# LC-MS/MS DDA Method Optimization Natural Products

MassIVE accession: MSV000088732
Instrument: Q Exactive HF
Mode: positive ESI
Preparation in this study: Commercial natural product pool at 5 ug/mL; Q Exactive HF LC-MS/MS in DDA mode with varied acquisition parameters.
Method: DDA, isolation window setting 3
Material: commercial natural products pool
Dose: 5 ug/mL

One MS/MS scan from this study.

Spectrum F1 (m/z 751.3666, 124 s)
# MINOR (<8%)
510.7441, 624.4289, 628.7328, 124.1208, 110.0859
# INTERMEDIATE (8-33%)
388.1808
# DOMINANT (>33%)
387.1777 [C20H28NaO6+]
Call: Ion formula probably C40H56NaO12+. Estimated probability 0.83.
